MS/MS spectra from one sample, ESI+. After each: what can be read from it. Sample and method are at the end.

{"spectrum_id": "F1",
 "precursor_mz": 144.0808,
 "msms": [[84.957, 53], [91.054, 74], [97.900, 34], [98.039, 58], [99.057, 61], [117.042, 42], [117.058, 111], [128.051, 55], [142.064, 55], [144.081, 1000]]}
The ion is C10H10N+. It comes off at 1.2 min.

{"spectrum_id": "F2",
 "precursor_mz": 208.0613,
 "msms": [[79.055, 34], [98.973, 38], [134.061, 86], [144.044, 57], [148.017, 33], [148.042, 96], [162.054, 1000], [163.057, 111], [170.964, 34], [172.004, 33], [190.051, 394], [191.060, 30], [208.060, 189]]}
Ion C10H10NO4+, likely [M+H]+ of C10H9NO4; structure open. A better scan would help confirm this. (p = 0.90). It comes off at 1.5 min.
Ranked candidates for C10H9NO4 [M+H]+: 15% 2-(6-hydroxy-2-oxo-1,3-dihydroindol-3-yl)acetic acid, O=C(O)CC1C(=O)Nc2cc(O)ccc21 | 6% 2-(5-hydroxy-2-oxo-1,3-dihydroindol-3-yl)acetic acid, O=C(O)CC1C(=O)Nc2ccc(O)cc21 (in silico) | 79% something else
Peak assignments: 144.044 C9H6NO+ (loss of CH2O2 + H2O) | 162.054 C9H8NO2+ (loss of CH2O2) | 208.060 C10H10NO4+ (precursor)

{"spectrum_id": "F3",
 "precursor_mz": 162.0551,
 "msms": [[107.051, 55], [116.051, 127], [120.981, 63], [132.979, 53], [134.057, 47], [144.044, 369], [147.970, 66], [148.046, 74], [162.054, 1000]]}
The ion is C9H8NO2+. A better scan would help confirm this. It comes off at 1.5 min.

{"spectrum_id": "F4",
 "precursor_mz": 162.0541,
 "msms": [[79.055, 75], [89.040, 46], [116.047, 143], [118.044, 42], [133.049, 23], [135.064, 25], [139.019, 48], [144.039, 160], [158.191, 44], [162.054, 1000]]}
The ion is C9H8NO2+. Possibly formed in the source. It comes off at 1.5 min.

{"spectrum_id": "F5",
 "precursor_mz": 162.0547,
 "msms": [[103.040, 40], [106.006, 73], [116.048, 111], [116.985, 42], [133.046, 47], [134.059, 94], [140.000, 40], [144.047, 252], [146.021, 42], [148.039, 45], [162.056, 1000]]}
Losses from the precursor: CO to 134.059, CH2O2 to 116.048. Small ions: 116.048 C8H6N+. It comes off at 1.6 min.

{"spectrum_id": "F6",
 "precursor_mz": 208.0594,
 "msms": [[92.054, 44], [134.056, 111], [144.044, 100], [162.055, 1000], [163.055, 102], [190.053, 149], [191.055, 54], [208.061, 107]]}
Ion C10H10NO4+, likely [M+H]+ of C10H9NO4; structure open. A better scan would help confirm this. (p = 0.92). It comes off at 1.6 min.
Peak assignments: 144.044 C9H6NO+ (loss of CH2O2 + H2O) | 162.055 C9H8NO2+ (loss of CH2O2) | 208.061 C10H10NO4+ (precursor)

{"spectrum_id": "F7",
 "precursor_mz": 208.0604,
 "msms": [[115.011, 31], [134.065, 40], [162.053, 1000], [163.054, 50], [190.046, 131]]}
Ion C10H10NO4+, likely [M+H]+ of C10H9NO4; structure open. A better scan would help confirm this. (p = 0.92). It comes off at 1.6 min.
Peak assignments: 162.053 C9H8NO2+ (loss of CH2O2)

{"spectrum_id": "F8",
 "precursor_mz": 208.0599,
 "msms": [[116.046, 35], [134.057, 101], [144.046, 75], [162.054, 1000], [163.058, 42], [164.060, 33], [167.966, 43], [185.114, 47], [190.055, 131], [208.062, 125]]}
Ion C10H10NO4+, likely [M+H]+ of C10H9NO4; structure open. A better scan would help confirm this. (p = 0.88). It comes off at 1.6 min.
Peak assignments: 162.054 C9H8NO2+ (loss of CH2O2) | 208.062 C10H10NO4+ (precursor)

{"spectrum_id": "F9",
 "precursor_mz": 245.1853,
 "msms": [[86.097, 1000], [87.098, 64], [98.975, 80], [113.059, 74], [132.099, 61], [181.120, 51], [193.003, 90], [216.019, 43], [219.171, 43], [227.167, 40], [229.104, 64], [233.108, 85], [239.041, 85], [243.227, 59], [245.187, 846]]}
Ion C12H25N2O3+, likely [M+H]+ of C12H24N2O3; structure open. Class: Carboxylic acids and derivatives. A better scan would help confirm this. (p = 0.93). It comes off at 1.7 min.
Peak assignments: 86.097 C5H12N+ (loss of C7H13NO3) | 113.059 C6H9O2+ (loss of C6H16N2O) | 245.187 C12H25N2O3+ (precursor)

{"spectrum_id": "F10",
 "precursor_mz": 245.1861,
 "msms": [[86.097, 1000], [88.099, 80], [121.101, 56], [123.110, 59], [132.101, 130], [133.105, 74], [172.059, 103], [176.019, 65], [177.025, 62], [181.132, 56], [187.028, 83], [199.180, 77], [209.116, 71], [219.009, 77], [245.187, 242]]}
[M+H]+ of C12H24N2O3; a weak lead is Leucylleucine, CC(C)CC(N)C(=O)NC(CC(C)C)C(=O)O or something close to it. Class: Carboxylic acids and derivatives. (p = 0.50). It comes off at 1.7 min.
Ranked candidates for C12H24N2O3 [M+H]+: 50% Leucylleucine, CC(C)CC(N)C(=O)NC(CC(C)C)C(=O)O | 7% H-Leu-Ile-OH, CCC(C)C(NC(=O)C(N)CC(C)C)C(=O)O | 4% H-Ile-Leu-OH, CCC(C)C(N)C(=O)NC(CC(C)C)C(=O)O | 39% something else
Peak assignments: 86.097 C5H12N+ (loss of C7H13NO3) | 121.101 C9H13+ (loss of C3H12N2O3) | 132.101 C6H14NO2+ (loss of C6H11NO) | 181.132 C10H17N2O+ (loss of C2H8O2) | 199.180 C11H23N2O+ (loss of CH2O2) | 245.187 C12H25N2O3+ (precursor)

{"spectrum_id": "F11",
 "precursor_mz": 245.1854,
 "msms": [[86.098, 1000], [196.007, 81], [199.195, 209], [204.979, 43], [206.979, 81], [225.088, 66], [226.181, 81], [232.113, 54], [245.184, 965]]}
The ion is C12H25N2O3+. A better scan would help confirm this. It comes off at 1.7 min.

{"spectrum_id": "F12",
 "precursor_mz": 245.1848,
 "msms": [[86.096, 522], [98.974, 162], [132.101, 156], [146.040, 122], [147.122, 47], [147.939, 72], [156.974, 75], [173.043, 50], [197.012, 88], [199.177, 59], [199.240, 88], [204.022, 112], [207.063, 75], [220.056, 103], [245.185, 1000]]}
Ion C12H25N2O3+, likely [M+H]+ of C12H24N2O3; structure open. It comes off at 1.7 min.

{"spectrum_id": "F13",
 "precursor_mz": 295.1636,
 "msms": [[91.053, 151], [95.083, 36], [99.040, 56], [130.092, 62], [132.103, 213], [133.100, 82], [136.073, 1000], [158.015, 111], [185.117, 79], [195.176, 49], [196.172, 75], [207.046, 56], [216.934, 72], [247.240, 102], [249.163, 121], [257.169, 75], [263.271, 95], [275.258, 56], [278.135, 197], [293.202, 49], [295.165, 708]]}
Ion C15H23N2O4+, likely [M+H]+ of C15H22N2O4; structure open. A better scan would help confirm this. (p = 0.73). It comes off at 2.0 min.
Peak assignments: 91.053 C7H7+ | 185.117 C10H17O3+ (loss of C5H6N2O) | 295.165 C15H23N2O4+ (precursor)

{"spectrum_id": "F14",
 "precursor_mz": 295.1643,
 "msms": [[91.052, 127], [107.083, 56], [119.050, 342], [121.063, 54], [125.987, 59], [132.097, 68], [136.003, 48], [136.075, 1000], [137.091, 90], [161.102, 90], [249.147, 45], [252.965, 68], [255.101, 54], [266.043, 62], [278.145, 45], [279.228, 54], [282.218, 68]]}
Ion C15H23N2O4+, likely [M+H]+ of C15H22N2O4; structure open. A better scan would help confirm this. (p = 0.90). It comes off at 2.0 min.
Ranked candidates for C15H22N2O4 [M+H]+: 4% CCCCC(NC(=O)C(N)Cc1ccc(O)cc1)C(=O)O | 4% H-Tyr-Ile-OH, CCC(C)C(NC(=O)C(N)Cc1ccc(O)cc1)C(=O)O | 4% H-Tyr-Leu-OH, CC(C)CC(NC(=O)C(N)Cc1ccc(O)cc1)C(=O)O | 3% H-Leu-Tyr-OH, CC(C)CC(N)C(=O)NC(Cc1ccc(O)cc1)C(=O)O | 85% something else
Peak assignments: 119.050 C8H7O+ (loss of C7H16N2O3) | 136.075 C8H10NO+ (loss of C7H13NO3) | 137.091 C4H13N2O3+ (loss of C11H10O)

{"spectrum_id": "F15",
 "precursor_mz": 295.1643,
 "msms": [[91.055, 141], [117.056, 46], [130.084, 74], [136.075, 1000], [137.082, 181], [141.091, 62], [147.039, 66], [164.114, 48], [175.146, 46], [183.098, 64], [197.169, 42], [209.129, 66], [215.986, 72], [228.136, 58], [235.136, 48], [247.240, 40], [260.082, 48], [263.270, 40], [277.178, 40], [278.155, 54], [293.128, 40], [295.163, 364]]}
[M+H]+ of C15H22N2O4; probably H-Tyr-Leu-OH, CC(C)CC(NC(=O)C(N)Cc1ccc(O)cc1)C(=O)O or a near isomer. Class: Carboxylic acids and derivatives. (p = 0.76). It comes off at 2.0 min.
Ranked candidates for C15H22N2O4 [M+H]+: 29% H-Tyr-Leu-OH, CC(C)CC(NC(=O)C(N)Cc1ccc(O)cc1)C(=O)O | 14% CCCCC(NC(=O)C(N)Cc1ccc(O)cc1)C(=O)O | 7% H-Tyr-Ile-OH, CCC(C)C(NC(=O)C(N)Cc1ccc(O)cc1)C(=O)O | 50% something else
Peak assignments: 91.055 C7H7+ | 136.075 C8H10NO+ (loss of C7H13NO3) | 141.091 C8H13O2+ (loss of C7H10N2O2) | 147.039 C4H7N2O4+ (loss of C11H16) | 209.129 C11H17N2O2+ (loss of C4H6O2) | 295.163 C15H23N2O4+ (precursor)

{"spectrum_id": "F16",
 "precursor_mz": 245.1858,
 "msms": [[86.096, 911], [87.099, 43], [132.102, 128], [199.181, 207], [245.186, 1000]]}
Ion C12H25N2O3+, likely [M+H]+ of C12H24N2O3; structure open. A better scan would help confirm this. (p = 0.90). It comes off at 2.1 min.
Ranked candidates for C12H24N2O3 [M+H]+: 25% Leucylleucine, CC(C)CC(N)C(=O)NC(CC(C)C)C(=O)O | 11% H-Leu-Ile-OH, CCC(C)C(NC(=O)C(N)CC(C)C)C(=O)O | 5% Isoleucylisoleucine, CCC(C)C(N)C(=O)NC(C(=O)O)C(C)CC | 4% H-Ile-Leu-OH, CCC(C)C(N)C(=O)NC(CC(C)C)C(=O)O | 55% something else
Peak assignments: 86.096 C5H12N+ (loss of C7H13NO3) | 132.102 C6H14NO2+ (loss of C6H11NO) | 199.181 C11H23N2O+ (loss of CH2O2) | 245.186 C12H25N2O3+ (precursor)

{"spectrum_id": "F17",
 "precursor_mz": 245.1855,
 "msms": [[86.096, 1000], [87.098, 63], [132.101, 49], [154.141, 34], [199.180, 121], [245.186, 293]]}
Ion C12H25N2O3+, likely [M+H]+ of C12H24N2O3; structure open. (p = 0.97). It comes off at 2.1 min.
Ranked candidates for C12H24N2O3 [M+H]+: 30% Leucylleucine, CC(C)CC(N)C(=O)NC(CC(C)C)C(=O)O | 4% H-Leu-Ile-OH, CCC(C)C(NC(=O)C(N)CC(C)C)C(=O)O | 3% H-Ile-Leu-OH, CCC(C)C(N)C(=O)NC(CC(C)C)C(=O)O | 63% something else
Peak assignments: 86.096 C5H12N+ (loss of C7H13NO3) | 132.101 C6H14NO2+ (loss of C6H11NO) | 199.180 C11H23N2O+ (loss of CH2O2) | 245.186 C12H25N2O3+ (precursor)

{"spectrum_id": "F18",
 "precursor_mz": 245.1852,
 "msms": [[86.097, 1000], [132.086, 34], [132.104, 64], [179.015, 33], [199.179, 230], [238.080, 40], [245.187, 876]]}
Losses from the precursor: CH2O2 to 199.179. Formula candidates: C12H25N2O3+ (score 0.76, explains 45%). The first would be C12H24N2O3 as [M+H]+. If C12H25N2O3+: main product ions: 199.179 C11H23N2O+, 86.097 C5H12N+. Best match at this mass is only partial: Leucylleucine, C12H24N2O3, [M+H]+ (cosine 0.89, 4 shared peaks). It comes off at 2.1 min.

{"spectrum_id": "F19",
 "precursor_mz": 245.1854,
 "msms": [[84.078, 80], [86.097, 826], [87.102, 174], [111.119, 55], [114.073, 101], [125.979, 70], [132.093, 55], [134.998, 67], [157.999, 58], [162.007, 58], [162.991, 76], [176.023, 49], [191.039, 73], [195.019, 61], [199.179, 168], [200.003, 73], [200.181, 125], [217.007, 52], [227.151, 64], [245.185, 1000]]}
Ion C12H25N2O3+, likely [M+H]+ of C12H24N2O3; structure open. (p = 0.90). It comes off at 2.2 min.
Ranked candidates for C12H24N2O3 [M+H]+: 34% Leucylleucine, CC(C)CC(N)C(=O)NC(CC(C)C)C(=O)O | 10% H-Leu-Ile-OH, CCC(C)C(NC(=O)C(N)CC(C)C)C(=O)O | 4% H-Ile-Leu-OH, CCC(C)C(N)C(=O)NC(CC(C)C)C(=O)O | 52% something else
Peak assignments: 86.097 C5H12N+ (loss of C7H13NO3) | 199.179 C11H23N2O+ (loss of CH2O2) | 245.185 C12H25N2O3+ (precursor)

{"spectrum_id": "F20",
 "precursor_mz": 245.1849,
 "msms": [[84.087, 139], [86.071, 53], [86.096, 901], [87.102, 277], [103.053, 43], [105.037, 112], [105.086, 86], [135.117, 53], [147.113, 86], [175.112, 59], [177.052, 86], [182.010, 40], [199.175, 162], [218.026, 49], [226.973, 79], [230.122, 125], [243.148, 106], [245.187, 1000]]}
Ion C12H25N2O3+, likely [M+H]+ of C12H24N2O3; structure open. It comes off at 2.2 min.

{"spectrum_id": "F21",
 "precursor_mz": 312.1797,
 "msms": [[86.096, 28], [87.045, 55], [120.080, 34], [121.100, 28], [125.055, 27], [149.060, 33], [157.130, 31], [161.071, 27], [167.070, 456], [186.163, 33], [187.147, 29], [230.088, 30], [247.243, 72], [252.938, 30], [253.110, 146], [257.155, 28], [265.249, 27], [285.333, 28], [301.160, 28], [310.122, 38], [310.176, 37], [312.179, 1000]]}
Best ion formula, uncertain: C16H26NO5+. (p = 0.54). It comes off at 2.3 min.
Peak assignments: 86.096 C5H12N+ | 120.080 C8H10N+ (loss of C8H16O5) | 121.100 C9H13+ (loss of C7H13NO5) | 149.060 C9H9O2+ (loss of C7H17NO3) | 167.070 C9H11O3+ (loss of C7H15NO2) | 187.147 C14H19+ (loss of C2H7NO5)

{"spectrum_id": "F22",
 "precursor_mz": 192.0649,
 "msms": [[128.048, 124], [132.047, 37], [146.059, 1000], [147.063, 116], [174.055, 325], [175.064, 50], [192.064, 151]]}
[M+H]+ of C10H9NO3, probably (2-oxo-2,3-dihydro-1H-indol-3-yl)acetic acid, O=C(O)CC1C(O)=Nc2ccccc21. (p = 0.78). It comes off at 2.3 min.
Ranked candidates for C10H9NO3 [M+H]+: 78% (2-oxo-2,3-dihydro-1H-indol-3-yl)acetic acid, O=C(O)CC1C(O)=Nc2ccccc21 | 3% 4-hydroxy-1,2-dihydroquinoline-2-carboxylic acid, O=C(O)C1C=C(O)c2ccccc2N1 | 19% something else
Peak assignments: 128.048 C9H6N+ (loss of CH2O2 + H2O) | 146.059 C9H8NO+ (loss of CH2O2) | 174.055 C10H8NO2+ (loss of H2O) | 192.064 C10H10NO3+ (precursor)

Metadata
Source: Homo sapiens
Instrument: maXis
Sample metadata: method: reverse phase C18, ESI positive, maXis II; extract: methanol-water (1:1); material: feces; clinical group: liver cirrhosis
Project: twin study
Tags: fecal, NAFLD, twins
